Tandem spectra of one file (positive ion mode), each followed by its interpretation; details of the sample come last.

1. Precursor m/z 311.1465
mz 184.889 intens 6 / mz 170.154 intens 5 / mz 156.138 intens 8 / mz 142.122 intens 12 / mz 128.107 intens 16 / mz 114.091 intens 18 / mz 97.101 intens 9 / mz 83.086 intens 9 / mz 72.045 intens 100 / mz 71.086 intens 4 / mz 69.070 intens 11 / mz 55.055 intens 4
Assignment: Tentative composition C14H24NaO6+. This spectrum alone may not be enough to confirm it. Retention 8.7 min.

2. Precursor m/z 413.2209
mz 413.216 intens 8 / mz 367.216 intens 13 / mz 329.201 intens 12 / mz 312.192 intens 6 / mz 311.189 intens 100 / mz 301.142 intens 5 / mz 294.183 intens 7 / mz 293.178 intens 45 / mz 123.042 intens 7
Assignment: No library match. Formula candidates: C19H33N4O4S+ (score 0.08, explains 94%). Precursor loses CH2O2 to 367.216. Retention 7.1 min.

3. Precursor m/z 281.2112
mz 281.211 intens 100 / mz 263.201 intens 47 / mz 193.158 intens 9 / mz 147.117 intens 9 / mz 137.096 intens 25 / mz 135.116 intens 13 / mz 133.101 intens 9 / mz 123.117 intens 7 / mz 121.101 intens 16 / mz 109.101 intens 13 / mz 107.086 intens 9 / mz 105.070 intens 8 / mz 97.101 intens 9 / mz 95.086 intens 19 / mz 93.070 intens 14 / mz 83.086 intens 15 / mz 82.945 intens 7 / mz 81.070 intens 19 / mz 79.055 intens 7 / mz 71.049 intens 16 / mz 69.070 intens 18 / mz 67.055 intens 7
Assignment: [M+H]+ of C17H28O3; a weak lead is 3-Methyl-5-propyl-2-furannonanoic acid, CCCc1cc(C)c(CCCCCCCCC(=O)O)o1 or something close to it. (p = 0.50). Retention 7.0 min.
Structure candidates for C17H28O3 [M+H]+, most likely first: 3-Methyl-5-propyl-2-furannonanoic acid, CCCc1cc(C)c(CCCCCCCCC(=O)O)o1, p=0.40; CCCc1oc(CCCCCCCC(=O)O)c(C)c1C, p=0.03; 9-(4-methyl-5-propylfuran-2-yl)nonanoic acid, CCCc1oc(CCCCCCCCC(=O)O)cc1C, p=0.03; not listed, p=0.54
Fragment ions: 281.211: C17H29O3+ (precursor); 263.201: C17H27O2+ (loss of H2O); 193.158: C13H21O+ (loss of C4H8O2); 147.117: C11H15+; 137.096: C9H13O+; 135.116: C10H15+; 133.101: C10H13+; 123.117: C9H15+; 121.101: C9H13+; 109.101: C8H13+; 107.086: C8H11+; 105.070: C8H9+; 97.101: C7H13+; 95.086: C7H11+; 93.070: C7H9+; 83.086: C6H11+; 81.070: C6H9+; 79.055: C6H7+; 71.049: C4H7O+; 69.070: C5H9+; 67.055: C5H7+

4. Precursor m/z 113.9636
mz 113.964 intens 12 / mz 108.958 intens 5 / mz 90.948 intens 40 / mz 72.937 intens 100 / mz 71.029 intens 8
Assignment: Probably not a sample metabolite as such: iron adduct ion, FeC2H4NO+. (p = 0.97). Retention 7.6 min.

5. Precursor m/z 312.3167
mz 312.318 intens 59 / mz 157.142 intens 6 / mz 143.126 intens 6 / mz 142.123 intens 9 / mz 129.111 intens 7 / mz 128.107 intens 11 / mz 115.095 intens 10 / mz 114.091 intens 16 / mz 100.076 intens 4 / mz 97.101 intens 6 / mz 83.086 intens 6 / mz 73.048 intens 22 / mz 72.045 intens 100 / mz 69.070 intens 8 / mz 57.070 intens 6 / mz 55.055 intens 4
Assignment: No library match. No confident formula. By mass alone: 97.101 C7H13+, 83.086 C6H11+, 72.045 C3H6NO+, 69.070 C5H9+, 57.070 C4H9+. Retention 8.6 min.

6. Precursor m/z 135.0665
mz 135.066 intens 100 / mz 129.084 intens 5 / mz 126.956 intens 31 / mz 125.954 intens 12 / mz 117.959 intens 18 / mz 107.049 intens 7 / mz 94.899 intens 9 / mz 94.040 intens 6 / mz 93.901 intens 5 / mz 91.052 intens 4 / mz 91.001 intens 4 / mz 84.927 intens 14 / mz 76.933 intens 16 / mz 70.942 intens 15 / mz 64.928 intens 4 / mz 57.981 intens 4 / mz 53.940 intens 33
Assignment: Reads as inorganic or metal-containing ion. (p = 0.80). Retention 12.0 min.

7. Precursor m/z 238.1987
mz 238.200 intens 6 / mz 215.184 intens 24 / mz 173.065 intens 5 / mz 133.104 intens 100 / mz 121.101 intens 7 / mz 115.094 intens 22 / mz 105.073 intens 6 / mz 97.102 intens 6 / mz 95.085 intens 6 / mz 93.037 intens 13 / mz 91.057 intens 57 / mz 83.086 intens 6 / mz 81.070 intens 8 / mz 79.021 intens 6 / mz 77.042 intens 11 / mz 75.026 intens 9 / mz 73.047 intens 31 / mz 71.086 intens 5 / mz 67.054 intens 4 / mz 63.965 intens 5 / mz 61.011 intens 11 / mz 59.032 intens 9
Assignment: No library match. No confident formula. Retention 7.1 min.

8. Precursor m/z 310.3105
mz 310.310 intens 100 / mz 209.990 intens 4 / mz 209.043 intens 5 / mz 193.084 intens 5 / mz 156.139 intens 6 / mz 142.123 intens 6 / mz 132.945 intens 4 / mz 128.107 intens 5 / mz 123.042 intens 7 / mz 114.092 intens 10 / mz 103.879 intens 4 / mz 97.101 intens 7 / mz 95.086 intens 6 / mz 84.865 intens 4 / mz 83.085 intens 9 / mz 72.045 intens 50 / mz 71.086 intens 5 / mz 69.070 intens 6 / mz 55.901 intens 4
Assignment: Likely the lipid FA 18:1 amide of dimethylamine (C20H39NO, [M+H]+). (p = 0.78). Retention 7.0 min.
Fragment ions: 310.310: C20H40NO+ (precursor); 156.139: C9H18NO+; 142.123: C8H16NO+; 128.107: C7H14NO+; 114.092: C6H12NO+; 97.101: C7H13+; 95.086: C7H11+; 83.085: C6H11+; 72.045: C3H6NO+; 71.086: C5H11+; 69.070: C5H9+

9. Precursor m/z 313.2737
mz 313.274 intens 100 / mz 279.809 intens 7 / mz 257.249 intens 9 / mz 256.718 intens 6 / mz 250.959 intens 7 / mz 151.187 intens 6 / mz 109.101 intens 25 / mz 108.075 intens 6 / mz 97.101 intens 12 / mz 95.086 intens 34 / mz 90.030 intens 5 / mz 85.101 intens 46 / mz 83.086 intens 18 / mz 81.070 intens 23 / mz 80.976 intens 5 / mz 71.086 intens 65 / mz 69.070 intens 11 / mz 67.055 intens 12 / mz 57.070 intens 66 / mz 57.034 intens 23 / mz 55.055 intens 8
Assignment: Likely the lipid MG 16:0 (C19H38O4, [M+H-H2O]+). (p = 0.83). Retention 7.5 min.
Fragment ions: 313.274: C19H37O3+ (precursor); 257.249: C16H33O2+ (loss of C3H4O); 109.101: C8H13+; 97.101: C7H13+; 95.086: C7H11+; 85.101: C6H13+; 83.086: C6H11+; 81.070: C6H9+; 71.086: C5H11+; 69.070: C5H9+; 67.055: C5H7+; 57.070: C4H9+; 57.034: C3H5O+; 55.055: C4H7+

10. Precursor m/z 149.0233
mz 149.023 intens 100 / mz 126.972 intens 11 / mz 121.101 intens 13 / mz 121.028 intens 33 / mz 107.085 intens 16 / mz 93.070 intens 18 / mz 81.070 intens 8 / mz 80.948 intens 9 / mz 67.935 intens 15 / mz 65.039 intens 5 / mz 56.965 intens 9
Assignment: Tentative composition C8H5O3+. Retention 7.6 min.

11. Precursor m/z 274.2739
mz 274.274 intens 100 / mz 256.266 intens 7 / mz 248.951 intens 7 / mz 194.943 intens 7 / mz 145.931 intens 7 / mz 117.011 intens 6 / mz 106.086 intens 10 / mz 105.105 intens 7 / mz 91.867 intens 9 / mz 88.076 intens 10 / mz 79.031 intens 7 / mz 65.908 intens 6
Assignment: Composition C16H36NO2+; not identified further. Retention 8.6 min.

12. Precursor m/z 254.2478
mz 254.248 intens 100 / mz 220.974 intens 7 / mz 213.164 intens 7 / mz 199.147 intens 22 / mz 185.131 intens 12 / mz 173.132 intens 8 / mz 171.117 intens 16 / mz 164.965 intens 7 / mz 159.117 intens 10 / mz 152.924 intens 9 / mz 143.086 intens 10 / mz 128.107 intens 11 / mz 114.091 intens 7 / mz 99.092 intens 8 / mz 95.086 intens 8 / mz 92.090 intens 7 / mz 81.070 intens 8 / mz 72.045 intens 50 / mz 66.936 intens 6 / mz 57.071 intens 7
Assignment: Tentative composition C16H32NO+. Retention 7.2 min.

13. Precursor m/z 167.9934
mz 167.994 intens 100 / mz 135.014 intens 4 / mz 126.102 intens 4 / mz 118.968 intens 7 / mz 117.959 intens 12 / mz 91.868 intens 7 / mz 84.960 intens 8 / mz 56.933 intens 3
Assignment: Reads as inorganic or metal-containing ion. This scan alone may not settle the call. (p = 0.78). Retention 8.7 min.

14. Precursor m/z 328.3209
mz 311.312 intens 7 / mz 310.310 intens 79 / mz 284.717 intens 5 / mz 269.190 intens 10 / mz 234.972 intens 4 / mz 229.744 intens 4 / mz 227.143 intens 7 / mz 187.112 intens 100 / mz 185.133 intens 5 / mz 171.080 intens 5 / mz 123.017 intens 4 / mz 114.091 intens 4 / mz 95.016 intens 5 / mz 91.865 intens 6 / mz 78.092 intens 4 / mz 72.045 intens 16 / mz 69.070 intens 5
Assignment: Composition C20H42NO2+; not identified further. Retention 6.9 min.

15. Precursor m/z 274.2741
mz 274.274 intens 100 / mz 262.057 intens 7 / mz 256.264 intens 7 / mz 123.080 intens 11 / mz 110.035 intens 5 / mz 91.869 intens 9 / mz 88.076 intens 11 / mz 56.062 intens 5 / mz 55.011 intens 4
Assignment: Composition C16H36NO2+; not identified further. Retention 8.1 min.

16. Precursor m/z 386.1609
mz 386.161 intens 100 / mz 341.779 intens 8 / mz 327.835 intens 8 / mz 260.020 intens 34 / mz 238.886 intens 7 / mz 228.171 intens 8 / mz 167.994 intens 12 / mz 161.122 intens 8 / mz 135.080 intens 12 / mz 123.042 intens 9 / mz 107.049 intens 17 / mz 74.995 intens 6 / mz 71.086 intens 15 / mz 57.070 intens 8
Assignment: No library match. No confident formula. By mass alone: 71.086 C5H11+, 57.070 C4H9+. Retention 8.0 min.

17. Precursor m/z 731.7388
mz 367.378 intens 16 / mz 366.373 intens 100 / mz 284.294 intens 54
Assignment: Tentative composition C48H95N2O2+. (p = 0.78). Retention 9.3 min.
Fragment ions: 366.373: C24H48NO+; 284.294: C18H38NO+

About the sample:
Source: Marinobacter
MS platform: Q Exactive
Preparation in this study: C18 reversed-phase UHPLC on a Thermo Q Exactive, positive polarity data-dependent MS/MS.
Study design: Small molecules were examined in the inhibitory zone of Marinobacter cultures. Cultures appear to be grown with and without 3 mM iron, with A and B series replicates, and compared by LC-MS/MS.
Project: Bacterial inhibitory zone exp 20190118
